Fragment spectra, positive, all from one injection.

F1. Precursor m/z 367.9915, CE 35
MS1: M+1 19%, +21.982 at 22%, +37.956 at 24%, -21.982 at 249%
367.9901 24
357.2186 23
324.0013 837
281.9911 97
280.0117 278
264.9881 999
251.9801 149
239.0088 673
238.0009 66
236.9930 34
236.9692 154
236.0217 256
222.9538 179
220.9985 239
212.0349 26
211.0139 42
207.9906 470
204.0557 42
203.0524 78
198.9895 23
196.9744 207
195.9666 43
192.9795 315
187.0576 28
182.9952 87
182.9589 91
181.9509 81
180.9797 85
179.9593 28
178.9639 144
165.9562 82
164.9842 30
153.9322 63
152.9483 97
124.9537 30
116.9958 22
Probably not a sample metabolite as such: iron adduct ion, FeC9H14NO11+. RT 1.0 min.

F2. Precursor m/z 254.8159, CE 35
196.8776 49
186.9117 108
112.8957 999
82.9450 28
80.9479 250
Reads as inorganic or metal-containing ion. RT 0.9 min.

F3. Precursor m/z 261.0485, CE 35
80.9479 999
Reads as inorganic or metal-containing ion. The spectrum may be mixed. RT 1.0 min.

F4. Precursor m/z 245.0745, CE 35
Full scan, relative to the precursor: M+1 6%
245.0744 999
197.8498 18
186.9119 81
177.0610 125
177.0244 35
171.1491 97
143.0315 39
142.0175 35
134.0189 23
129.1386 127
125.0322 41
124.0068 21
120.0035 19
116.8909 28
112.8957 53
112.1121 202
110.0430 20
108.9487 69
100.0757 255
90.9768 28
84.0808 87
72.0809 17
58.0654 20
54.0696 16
Tentative composition C7H14N2NaO6+. A better scan would help confirm this. RT 0.9 min.
Peak formulas, by exact mass: 58.0654 = C3H8N+ | 72.0809 = C4H10N+ | 84.0808 = C5H10N+ | 100.0757 = C5H10NO+ | 125.0322 = C3H6N2NaO2+ | 143.0315 = C4H8NaO4+ | 245.0744 = C7H14N2NaO6+ precursor
Candidates for C7H14N2O6 [M+Na]+, with the chance of each: Antibiotic SF 1933, NC(=O)NC(C=O)C(O)C(O)C(O)CO 0.24 | CN(N=O)C1OC(CO)C(O)C(O)C1O 0.07 | NC(=O)NC1OC(CO)C(O)C(O)C1O 0.04 | other 0.65

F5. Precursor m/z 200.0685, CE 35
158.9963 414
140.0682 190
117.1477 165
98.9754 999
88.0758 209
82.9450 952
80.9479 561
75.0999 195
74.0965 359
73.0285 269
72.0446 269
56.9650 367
Tentative composition C7H15KNO3+. Another ion of the same compound would help confirm this. Much of the strong signal is not assigned to this ion. The spectrum may be mixed. RT 1.0 min.

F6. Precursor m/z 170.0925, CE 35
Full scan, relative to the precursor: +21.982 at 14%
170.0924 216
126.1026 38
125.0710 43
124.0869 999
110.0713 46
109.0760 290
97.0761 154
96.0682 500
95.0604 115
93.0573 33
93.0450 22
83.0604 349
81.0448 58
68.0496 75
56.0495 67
[M+H]+ of C7H11N3O2, probably 1-Methyl-L-histidine, Cn1cnc(CC(N)C(=O)O)c1. Likely class: Carboxylic acids and derivatives. RT 1.0 min.
Peak formulas, by exact mass: 56.0495 = C3H6N+ | 68.0496 = C4H6N+ | 81.0448 = C4H5N2+ (piece *c1cn(C)cn1) | 83.0604 = C4H7N2+ (piece *c1cn(C)cn1) | 95.0604 = C5H7N2+ (piece *Cc1cn(C)cn1) | 97.0761 = C5H9N2+ (piece *Cc1cn(C)cn1) | 109.0760 = C6H9N2+ (CH3NO2 lost) | 110.0713 = C5H8N3+ histidine immonium | 124.0869 = C6H10N3+ (CH2O2 lost) | 125.0710 = C6H9N2O+ (CH3NO lost) | 170.0924 = C7H12N3O2+ precursor
Candidates for C7H11N3O2 [M+H]+, with the chance of each: 1-Methyl-L-histidine, Cn1cnc(CC(N)C(=O)O)c1 0.88 | other 0.12

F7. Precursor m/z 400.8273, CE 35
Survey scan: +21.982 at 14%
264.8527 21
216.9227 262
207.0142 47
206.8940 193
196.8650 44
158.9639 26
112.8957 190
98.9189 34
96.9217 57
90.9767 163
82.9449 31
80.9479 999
Reads as inorganic or metal-containing ion. RT 0.9 min.

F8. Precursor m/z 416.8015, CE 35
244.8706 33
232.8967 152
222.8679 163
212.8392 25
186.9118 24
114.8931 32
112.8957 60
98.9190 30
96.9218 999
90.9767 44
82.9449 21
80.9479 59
Reads as inorganic or metal-containing ion. RT 0.9 min.

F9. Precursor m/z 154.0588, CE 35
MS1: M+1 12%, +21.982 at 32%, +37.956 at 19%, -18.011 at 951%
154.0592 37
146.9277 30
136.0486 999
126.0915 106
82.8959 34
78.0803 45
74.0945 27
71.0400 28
Likely formula C4H9N3O2 ([M+Na]+, ion C4H9N3NaO2+). RT 1.0 min.
Peak formulas, by exact mass: 136.0486 = C4H7N3NaO+ (H2O lost) | 154.0592 = C4H9N3NaO2+ precursor
Candidates for C4H9N3O2 [M+Na]+, with the chance of each: Creatine, CN(CC(=O)O)C(=N)N 0.46 | other 0.54

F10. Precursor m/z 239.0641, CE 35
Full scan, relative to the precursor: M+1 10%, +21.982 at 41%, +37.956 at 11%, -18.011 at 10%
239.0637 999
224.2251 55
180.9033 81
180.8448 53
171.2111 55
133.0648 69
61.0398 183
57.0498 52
The ion is C8H12N2NaO5+. Another ion of the same compound would help confirm this. RT 1.0 min.

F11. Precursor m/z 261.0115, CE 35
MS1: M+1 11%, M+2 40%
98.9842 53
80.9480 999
Reads as inorganic or metal-containing ion. RT 1.0 min.

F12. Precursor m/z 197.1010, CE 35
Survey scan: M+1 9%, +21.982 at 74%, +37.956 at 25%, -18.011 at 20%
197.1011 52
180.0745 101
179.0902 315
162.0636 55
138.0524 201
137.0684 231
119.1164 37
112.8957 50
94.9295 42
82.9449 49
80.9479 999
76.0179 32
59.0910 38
The ion is C6H14N4NaO2+. Much of the strong signal is not assigned to this ion. RT 0.9 min.

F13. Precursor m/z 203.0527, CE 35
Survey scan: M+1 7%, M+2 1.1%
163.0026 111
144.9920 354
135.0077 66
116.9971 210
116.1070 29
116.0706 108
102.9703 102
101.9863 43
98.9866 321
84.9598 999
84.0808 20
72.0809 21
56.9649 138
Probably not a sample metabolite as such: calcium adduct ion, CaC6H15N2OS+. RT 0.9 min.

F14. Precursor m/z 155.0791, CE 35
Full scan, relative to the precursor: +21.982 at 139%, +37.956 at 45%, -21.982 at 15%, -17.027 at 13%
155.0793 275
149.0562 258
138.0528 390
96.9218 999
Tentative composition C5H12N2NaO2+. Much of the strong signal is not assigned to this ion. RT 0.9 min.

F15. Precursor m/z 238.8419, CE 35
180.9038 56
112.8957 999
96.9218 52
Reads as inorganic or metal-containing ion. RT 0.9 min.

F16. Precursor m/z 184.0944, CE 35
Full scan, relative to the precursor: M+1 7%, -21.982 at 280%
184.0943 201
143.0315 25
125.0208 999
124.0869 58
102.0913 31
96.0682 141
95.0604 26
The ion is C7H15NNaO3+. RT 0.9 min.
Peak formulas, by exact mass: 125.0208 = C4H6NaO3+ (C3H9N lost) | 184.0943 = C7H15NNaO3+ precursor
Candidates for C7H16NO3 [M+Na]+, with the chance of each: Carnitine, C[N+](C)(C)CC(O)CC(=O)O 0.24 | other 0.76

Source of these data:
MS platform: Thermo Orbitrap ID-X tribrid
Run type: pooled QC
Sample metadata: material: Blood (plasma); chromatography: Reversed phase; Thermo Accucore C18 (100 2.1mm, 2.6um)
Project: Metabolomics of COVID patients
Repository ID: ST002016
